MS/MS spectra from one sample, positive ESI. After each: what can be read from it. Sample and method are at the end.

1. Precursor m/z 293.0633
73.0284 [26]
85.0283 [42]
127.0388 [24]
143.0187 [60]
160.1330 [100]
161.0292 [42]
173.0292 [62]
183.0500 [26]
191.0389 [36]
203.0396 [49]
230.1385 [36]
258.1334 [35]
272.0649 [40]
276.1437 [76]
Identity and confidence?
Low-mass fragments fit 127.0388 C6H7O3+, 85.0283 C4H5O2+, 73.0284 C3H5O2+. Observed at 0.3 min.

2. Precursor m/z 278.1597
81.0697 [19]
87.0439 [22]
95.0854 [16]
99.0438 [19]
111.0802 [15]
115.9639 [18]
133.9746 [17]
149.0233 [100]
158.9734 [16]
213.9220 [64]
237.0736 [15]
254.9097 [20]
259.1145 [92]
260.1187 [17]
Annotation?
Tentative composition C12H24NO6+. Observed at 0.8 min.

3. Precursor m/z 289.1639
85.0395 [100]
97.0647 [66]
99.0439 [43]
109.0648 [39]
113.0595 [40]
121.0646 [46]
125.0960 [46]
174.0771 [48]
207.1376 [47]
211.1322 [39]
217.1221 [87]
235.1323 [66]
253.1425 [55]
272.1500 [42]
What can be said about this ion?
Ion C14H25O6+, likely [M+H]+ of C14H24O6; structure open. A better scan would help confirm this. (p = 0.76). Observed at 3.1 min.
Assigned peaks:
  m/z 253.1425 C14H21O4+ loss of 2 H2O
  m/z 235.1323 C14H19O3+ loss of 3 H2O
  m/z 217.1221 C14H17O2+ loss of H8O4
  m/z 211.1322 C12H19O3+ loss of C2H6O3
  m/z 207.1376 C13H19O2+ loss of CH6O4
  m/z 125.0960 C8H13O+
  m/z 121.0646 C8H9O+
  m/z 113.0595 C6H9O2+
  m/z 109.0648 C7H9O+
  m/z 99.0439 C5H7O2+
  m/z 97.0647 C6H9O+
Ranked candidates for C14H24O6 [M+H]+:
  0.31 3,10-dihydroxy-4,9-dimethyldodec-6-enedioic acid, CC(CC=CCC(C)C(O)CC(=O)O)C(O)CC(=O)O
  0.69 something else

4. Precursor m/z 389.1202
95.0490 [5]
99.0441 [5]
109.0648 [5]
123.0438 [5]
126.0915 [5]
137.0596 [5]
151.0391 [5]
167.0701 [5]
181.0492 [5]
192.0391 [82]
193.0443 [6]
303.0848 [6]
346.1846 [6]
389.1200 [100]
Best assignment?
Low-mass fragments fit 167.0701 C9H11O3+, 137.0596 C8H9O2+, 126.0915 C7H12NO+, 123.0438 C7H7O2+, 109.0648 C7H9O+, 99.0441 C5H7O2+, 95.0490 C6H7O+. Observed at 3.1 min.

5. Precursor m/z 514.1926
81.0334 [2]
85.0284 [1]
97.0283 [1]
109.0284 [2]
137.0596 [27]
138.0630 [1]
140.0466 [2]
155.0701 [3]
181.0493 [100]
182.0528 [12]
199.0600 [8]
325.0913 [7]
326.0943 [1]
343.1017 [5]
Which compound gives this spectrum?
[M+NH4]+ of C23H28O12; a weak lead is COc1cc(CO)ccc1OC1OC(COC(=O)c2cc(OC)c(O)c(OC)c2)C(O)C(O)C1O or something close to it. Class: Tannins. (p = 0.58). Observed at 3.2 min.
Assigned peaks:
  m/z 343.1017 C15H19O9+
  m/z 325.0913 C15H17O8+
  m/z 199.0600 C9H11O5+
  m/z 181.0493 C9H9O4+
  m/z 137.0596 C8H9O2+
Ranked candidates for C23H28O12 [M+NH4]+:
  0.58 COc1cc(CO)ccc1OC1OC(COC(=O)c2cc(OC)c(O)c(OC)c2)C(O)C(O)C1O
  0.42 something else

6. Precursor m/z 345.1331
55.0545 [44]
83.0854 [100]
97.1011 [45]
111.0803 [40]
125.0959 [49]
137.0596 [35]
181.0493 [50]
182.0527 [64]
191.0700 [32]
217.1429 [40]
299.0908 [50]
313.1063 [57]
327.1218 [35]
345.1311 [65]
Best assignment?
Ion C19H21O6+, likely [M+H]+ of C19H20O6; structure open. (p = 0.82). Observed at 4.1 min.
Assigned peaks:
  m/z 345.1311 precursor
  m/z 327.1218 C19H19O5+ loss of H2O
  m/z 313.1063 C18H17O5+ loss of CH4O
  m/z 299.0908 C17H15O5+ loss of C2H6O
  m/z 191.0700 C11H11O3+
  m/z 181.0493 C9H9O4+
  m/z 137.0596 C8H9O2+
  m/z 125.0959 C8H13O+
  m/z 111.0803 C7H11O+
  m/z 97.1011 C7H13+
  m/z 83.0854 C6H11+
  m/z 55.0545 C4H7+

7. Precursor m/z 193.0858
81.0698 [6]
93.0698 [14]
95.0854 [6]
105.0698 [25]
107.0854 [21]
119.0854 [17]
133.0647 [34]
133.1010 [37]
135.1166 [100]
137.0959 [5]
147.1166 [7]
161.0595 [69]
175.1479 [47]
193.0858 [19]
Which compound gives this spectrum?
Ion formula C11H13O3+; adduct and structure open. (p = 1.00). Observed at 4.3 min.
Assigned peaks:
  m/z 193.0858 precursor
  m/z 161.0595 C10H9O2+ loss of CH4O
  m/z 137.0959 C9H13O+ loss of C2O2
  m/z 133.0647 C9H9O+ loss of C2H4O2
  m/z 119.0854 C9H11+ loss of C2H2O3
  m/z 107.0854 C8H11+ loss of C3H2O3
  m/z 105.0698 C8H9+ loss of C3H4O3
  m/z 95.0854 C7H11+ loss of C4H2O3
  m/z 93.0698 C7H9+
  m/z 81.0698 C6H9+

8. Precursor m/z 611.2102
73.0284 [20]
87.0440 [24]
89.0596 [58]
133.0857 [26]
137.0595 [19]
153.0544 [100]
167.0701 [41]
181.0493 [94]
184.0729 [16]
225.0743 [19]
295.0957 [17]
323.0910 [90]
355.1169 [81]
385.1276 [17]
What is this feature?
Ion C32H35O12+, likely [M+H]+ of C32H34O12; structure open. (p = 0.76). Observed at 4.6 min.
Assigned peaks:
  m/z 385.1276 C21H21O7+
  m/z 355.1169 C20H19O6+
  m/z 323.0910 C19H15O5+
  m/z 295.0957 C18H15O4+
  m/z 184.0729 C9H12O4+•
  m/z 181.0493 C9H9O4+
  m/z 167.0701 C9H11O3+
  m/z 153.0544 C8H9O3+
  m/z 137.0595 C8H9O2+
  m/z 133.0857 C6H13O3+
  m/z 89.0596 C4H9O2+
  m/z 87.0440 C4H7O2+
  m/z 73.0284 C3H5O2+

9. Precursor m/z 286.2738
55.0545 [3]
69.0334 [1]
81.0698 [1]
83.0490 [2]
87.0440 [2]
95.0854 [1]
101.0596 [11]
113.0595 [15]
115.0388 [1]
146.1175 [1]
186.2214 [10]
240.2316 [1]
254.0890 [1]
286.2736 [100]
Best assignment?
Ion C17H36NO2+, likely [M]+ of C17H36NO2; structure open. Class: Fatty Acyls. (p = 0.85). Observed at 4.9 min.
Assigned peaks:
  m/z 286.2736 precursor
  m/z 240.2316 C15H30NO+ loss of C2H6O
  m/z 186.2214 C12H28N+
  m/z 146.1175 C7H16NO2+
  m/z 113.0595 C6H9O2+
  m/z 101.0596 C5H9O2+
  m/z 95.0854 C7H11+
  m/z 87.0440 C4H7O2+
  m/z 83.0490 C5H7O+
  m/z 81.0698 C6H9+
  m/z 69.0334 C4H5O+
  m/z 55.0545 C4H7+
Ranked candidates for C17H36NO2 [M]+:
  0.19 CCCCCCCCCC[N+](C)(C)CCCCC(=O)O (in silico)
  0.81 something else

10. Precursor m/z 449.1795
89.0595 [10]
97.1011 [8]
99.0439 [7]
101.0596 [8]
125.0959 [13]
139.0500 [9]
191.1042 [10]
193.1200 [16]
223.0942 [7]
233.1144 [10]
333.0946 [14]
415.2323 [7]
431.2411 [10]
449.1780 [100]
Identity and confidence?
Low-mass fragments fit 139.0500 C6H7N2O2+, 125.0959 C8H13O+, 101.0596 C5H9O2+, 99.0439 C5H7O2+, 97.1011 C7H13+, 89.0595 C4H9O2+. Observed at 5.0 min.

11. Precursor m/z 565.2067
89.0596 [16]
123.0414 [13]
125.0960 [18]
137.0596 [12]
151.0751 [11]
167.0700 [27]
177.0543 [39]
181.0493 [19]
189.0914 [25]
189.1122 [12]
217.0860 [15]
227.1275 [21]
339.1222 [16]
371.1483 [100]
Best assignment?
Tentative formulas, best first: C31H33O10+ (88% of fragment height). The first would be C31H32O10 as [M+H]+. Assuming C31H33O10+: assigned ions: 371.1483 C21H23O6+, 339.1222 C20H19O5+, 227.1275 C12H19O4+, 217.0860 C13H13O3+, 189.1122 C9H17O4+, 189.0914 C12H13O2+, 181.0493 C9H9O4+, 177.0543 C10H9O3+, 167.0700 C9H11O3+, 151.0751 C9H11O2+, 137.0596 C8H9O2+, 125.0960 C8H13O+, 89.0596 C4H9O2+. Observed at 5.2 min.

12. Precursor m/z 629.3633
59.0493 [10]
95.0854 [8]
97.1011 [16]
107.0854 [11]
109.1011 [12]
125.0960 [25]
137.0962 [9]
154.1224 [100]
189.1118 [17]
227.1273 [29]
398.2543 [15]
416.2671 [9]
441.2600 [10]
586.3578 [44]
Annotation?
Ion C31H53N2O11+, likely [M+H]+ of C31H52N2O11; structure open. A better scan would help confirm this. (p = 0.75). Observed at 5.3 min.
Assigned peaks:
  m/z 586.3578 C30H52NO10+ loss of HNCO
  m/z 441.2600 C22H37N2O7+
  m/z 398.2543 C21H36NO6+
  m/z 227.1273 C12H19O4+
  m/z 189.1118 C9H17O4+
  m/z 154.1224 C9H16NO+
  m/z 137.0962 C9H13O+
  m/z 125.0960 C8H13O+
  m/z 109.1011 C8H13+
  m/z 107.0854 C8H11+
  m/z 97.1011 C7H13+
  m/z 95.0854 C7H11+
  m/z 59.0493 C3H7O+

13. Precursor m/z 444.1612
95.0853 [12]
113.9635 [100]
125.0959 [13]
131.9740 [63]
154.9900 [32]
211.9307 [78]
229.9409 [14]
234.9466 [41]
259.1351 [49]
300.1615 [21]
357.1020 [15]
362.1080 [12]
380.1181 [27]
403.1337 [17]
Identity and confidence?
Low-mass fragments fit 125.0959 C8H13O+, 95.0853 C7H11+. Observed at 5.9 min.

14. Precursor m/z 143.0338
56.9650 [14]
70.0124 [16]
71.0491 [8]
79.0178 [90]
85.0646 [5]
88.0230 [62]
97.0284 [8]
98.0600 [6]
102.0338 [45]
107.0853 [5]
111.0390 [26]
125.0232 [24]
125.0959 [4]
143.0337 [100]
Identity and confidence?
Ion formula C6H7O4+; adduct and structure open. A better scan would help confirm this. Observed at 6.3 min.

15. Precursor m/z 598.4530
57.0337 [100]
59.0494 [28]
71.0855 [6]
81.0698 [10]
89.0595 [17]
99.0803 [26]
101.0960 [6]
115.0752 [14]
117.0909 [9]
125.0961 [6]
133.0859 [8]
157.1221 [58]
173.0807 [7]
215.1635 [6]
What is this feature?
Ion C30H64NO10+, likely [M+NH4]+ of C30H60O10; structure open. (p = 0.79). Observed at 6.6 min.
Assigned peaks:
  m/z 215.1635 C12H23O3+
  m/z 173.0807 C8H13O4+
  m/z 157.1221 C9H17O2+
  m/z 133.0859 C6H13O3+
  m/z 125.0961 C8H13O+
  m/z 117.0909 C6H13O2+
  m/z 115.0752 C6H11O2+
  m/z 101.0960 C6H13O+
  m/z 99.0803 C6H11O+
  m/z 89.0595 C4H9O2+
  m/z 81.0698 C6H9+
  m/z 71.0855 C5H11+
  m/z 59.0494 C3H7O+
  m/z 57.0337 C3H5O+
Ranked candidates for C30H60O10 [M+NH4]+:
  0.07 C=CCOCC(C)OCC(C)OCC(C)OCC(C)OCC(C)OCC(C)OCC(C)OCC(C)OCC(C)O (in silico)
  0.04 C=CCOC(C)COC(C)COC(C)COC(C)COC(C)COC(C)COC(C)COC(C)COC(C)CO (in silico)
  0.89 something else

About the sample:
Source given for the study: built environment
MS platform: Q Exactive
Preparation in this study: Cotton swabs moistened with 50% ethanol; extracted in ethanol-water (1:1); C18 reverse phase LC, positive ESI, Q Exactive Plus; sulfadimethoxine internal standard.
Method: C18 positive ESI Q Exactive Plus
Surface location: WomensRestroom_DoorHandle
Setting: office building
Extract: 50% ethanol
Material: metal surface swab
Data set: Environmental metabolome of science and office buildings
